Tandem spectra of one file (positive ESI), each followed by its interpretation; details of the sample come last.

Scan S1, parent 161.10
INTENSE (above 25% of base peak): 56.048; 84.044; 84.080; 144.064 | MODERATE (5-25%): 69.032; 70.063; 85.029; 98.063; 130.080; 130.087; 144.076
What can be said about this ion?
Reads as inorganic or metal-containing ion. This scan alone may not settle the call. (p = 0.78). RT 68 s.

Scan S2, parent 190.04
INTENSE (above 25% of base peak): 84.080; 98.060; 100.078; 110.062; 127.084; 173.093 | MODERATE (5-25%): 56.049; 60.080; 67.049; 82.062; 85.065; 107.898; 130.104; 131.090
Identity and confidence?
Reads as inorganic or metal-containing ion. This scan alone may not settle the call. (p = 0.78). RT 67 s.

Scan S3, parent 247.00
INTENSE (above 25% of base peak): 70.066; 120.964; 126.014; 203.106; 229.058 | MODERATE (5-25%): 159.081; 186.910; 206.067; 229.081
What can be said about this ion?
Reads as inorganic or metal-containing ion. This scan alone may not settle the call. (p = 0.78). RT 64 s.

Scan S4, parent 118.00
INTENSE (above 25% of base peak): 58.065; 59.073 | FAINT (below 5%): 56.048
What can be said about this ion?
Reads as inorganic or metal-containing ion. This scan alone may not settle the call. (p = 0.78). RT 66 s.

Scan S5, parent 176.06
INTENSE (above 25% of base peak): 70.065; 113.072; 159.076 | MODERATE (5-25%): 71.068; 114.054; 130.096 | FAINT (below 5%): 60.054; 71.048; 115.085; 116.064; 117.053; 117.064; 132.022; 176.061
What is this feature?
Reads as inorganic or metal-containing ion. This scan alone may not settle the call. (p = 0.78). RT 67 s.

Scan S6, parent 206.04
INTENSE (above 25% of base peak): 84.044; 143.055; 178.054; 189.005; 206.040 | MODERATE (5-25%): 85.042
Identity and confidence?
Reads as inorganic or metal-containing ion. This scan alone may not settle the call. (p = 0.78) The spectrum may be mixed. RT 65 s.

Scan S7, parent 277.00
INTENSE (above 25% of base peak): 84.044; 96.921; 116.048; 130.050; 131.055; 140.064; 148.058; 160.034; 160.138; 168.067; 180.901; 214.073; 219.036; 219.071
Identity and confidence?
Reads as inorganic or metal-containing ion. This scan alone may not settle the call. (p = 0.78). RT 68 s.

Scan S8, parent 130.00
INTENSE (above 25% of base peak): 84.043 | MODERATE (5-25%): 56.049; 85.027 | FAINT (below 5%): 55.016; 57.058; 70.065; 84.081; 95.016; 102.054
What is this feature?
Reads as inorganic or metal-containing ion. This scan alone may not settle the call. (p = 0.78). RT 66 s.

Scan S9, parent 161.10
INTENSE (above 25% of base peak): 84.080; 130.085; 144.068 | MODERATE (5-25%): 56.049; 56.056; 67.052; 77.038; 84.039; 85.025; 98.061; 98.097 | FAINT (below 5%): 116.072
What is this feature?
Reads as inorganic or metal-containing ion. This scan alone may not settle the call. (p = 0.78). RT 66 s.

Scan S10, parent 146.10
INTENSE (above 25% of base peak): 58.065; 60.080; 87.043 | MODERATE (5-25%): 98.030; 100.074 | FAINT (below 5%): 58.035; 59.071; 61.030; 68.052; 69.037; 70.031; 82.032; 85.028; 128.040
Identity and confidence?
Reads as inorganic or metal-containing ion. This scan alone may not settle the call. (p = 0.78). RT 65 s.

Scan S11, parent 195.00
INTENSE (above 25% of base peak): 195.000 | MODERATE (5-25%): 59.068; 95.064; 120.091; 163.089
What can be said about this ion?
Reads as inorganic or metal-containing ion. This scan alone may not settle the call. (p = 0.78). RT 66 s.

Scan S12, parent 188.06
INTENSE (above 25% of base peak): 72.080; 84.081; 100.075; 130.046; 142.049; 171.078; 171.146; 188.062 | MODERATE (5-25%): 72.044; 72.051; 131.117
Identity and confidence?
Reads as inorganic or metal-containing ion. This scan alone may not settle the call. (p = 0.78). RT 65 s.

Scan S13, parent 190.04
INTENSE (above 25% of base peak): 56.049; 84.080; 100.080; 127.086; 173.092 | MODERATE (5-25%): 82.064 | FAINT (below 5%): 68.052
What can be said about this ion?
Reads as inorganic or metal-containing ion. This scan alone may not settle the call. (p = 0.78). RT 65 s.

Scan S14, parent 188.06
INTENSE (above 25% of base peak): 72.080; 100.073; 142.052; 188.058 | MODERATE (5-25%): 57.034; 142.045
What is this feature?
Reads as inorganic or metal-containing ion. This scan alone may not settle the call. (p = 0.78). RT 67 s.

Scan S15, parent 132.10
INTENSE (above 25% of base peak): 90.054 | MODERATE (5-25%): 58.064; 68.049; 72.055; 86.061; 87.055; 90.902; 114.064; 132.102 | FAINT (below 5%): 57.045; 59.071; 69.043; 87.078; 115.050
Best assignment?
No confident formula. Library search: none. The spectrum may be mixed. RT 68 s.

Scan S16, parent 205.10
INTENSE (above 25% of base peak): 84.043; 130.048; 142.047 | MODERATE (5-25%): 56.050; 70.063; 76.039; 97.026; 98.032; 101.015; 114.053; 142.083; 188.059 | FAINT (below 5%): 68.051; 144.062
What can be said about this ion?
Reads as inorganic or metal-containing ion. This scan alone may not settle the call. (p = 0.78). RT 66 s.

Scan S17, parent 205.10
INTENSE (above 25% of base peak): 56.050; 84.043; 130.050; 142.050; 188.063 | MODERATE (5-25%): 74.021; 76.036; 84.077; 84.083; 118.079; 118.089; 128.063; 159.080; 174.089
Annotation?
Reads as inorganic or metal-containing ion. This scan alone may not settle the call. (p = 0.78). RT 68 s.

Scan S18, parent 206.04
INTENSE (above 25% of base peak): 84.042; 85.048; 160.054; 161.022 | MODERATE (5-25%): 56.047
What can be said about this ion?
Reads as inorganic or metal-containing ion. This scan alone may not settle the call. (p = 0.78) The spectrum may be mixed. RT 67 s.

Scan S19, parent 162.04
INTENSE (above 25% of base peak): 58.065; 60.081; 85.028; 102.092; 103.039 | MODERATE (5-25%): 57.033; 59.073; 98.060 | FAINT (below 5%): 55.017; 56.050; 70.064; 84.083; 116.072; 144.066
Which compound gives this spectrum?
No confident formula. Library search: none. RT 67 s.

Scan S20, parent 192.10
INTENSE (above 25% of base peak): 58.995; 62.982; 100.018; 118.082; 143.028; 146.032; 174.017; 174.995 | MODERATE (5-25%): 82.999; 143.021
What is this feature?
Reads as inorganic or metal-containing ion. This scan alone may not settle the call. (p = 0.78). RT 67 s.

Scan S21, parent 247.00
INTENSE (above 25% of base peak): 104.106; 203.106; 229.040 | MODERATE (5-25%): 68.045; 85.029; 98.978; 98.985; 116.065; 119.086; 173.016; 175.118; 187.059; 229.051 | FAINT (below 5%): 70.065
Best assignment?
Reads as inorganic or metal-containing ion. This scan alone may not settle the call. (p = 0.78). RT 67 s.

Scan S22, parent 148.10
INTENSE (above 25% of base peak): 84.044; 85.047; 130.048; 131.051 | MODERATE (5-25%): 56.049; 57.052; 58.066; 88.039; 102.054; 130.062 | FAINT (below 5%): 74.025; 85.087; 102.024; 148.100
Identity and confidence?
Reads as inorganic or metal-containing ion. This scan alone may not settle the call. (p = 0.78). RT 67 s.

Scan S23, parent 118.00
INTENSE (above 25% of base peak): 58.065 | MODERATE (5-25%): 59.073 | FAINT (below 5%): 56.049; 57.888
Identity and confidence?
Reads as inorganic or metal-containing ion. This scan alone may not settle the call. (p = 0.78). RT 68 s.

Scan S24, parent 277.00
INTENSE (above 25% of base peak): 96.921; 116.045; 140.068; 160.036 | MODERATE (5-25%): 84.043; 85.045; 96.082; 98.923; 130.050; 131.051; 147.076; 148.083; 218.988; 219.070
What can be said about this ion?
Reads as inorganic or metal-containing ion. This scan alone may not settle the call. (p = 0.78). RT 66 s.

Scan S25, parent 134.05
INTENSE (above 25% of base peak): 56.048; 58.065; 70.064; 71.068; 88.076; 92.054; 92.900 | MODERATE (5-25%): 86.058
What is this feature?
Reads as inorganic or metal-containing ion. This scan alone may not settle the call. (p = 0.78). RT 65 s.

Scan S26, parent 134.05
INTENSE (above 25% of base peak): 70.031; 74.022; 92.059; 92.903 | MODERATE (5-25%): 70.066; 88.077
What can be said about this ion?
Reads as inorganic or metal-containing ion. This scan alone may not settle the call. (p = 0.78). RT 67 s.

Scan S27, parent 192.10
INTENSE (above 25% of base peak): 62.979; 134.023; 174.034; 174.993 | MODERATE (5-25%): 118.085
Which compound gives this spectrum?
Reads as inorganic or metal-containing ion. This scan alone may not settle the call. (p = 0.78). RT 65 s.

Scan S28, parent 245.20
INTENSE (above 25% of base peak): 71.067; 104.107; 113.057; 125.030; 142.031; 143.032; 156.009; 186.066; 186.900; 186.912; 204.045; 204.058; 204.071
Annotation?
Reads as inorganic or metal-containing ion. This scan alone may not settle the call. (p = 0.78). RT 66 s.

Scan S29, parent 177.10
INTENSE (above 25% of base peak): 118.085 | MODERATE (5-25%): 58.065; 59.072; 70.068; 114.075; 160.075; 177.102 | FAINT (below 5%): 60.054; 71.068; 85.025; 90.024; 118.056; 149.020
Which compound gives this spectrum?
Reads as inorganic or metal-containing ion. This scan alone may not settle the call. (p = 0.78). RT 68 s.

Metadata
Sample origin: Mus musculus
Instrument: ABI Sciex 5600 TripleTOF
Treatment: untreated control
Genotype: wild type
Material: serum
Sample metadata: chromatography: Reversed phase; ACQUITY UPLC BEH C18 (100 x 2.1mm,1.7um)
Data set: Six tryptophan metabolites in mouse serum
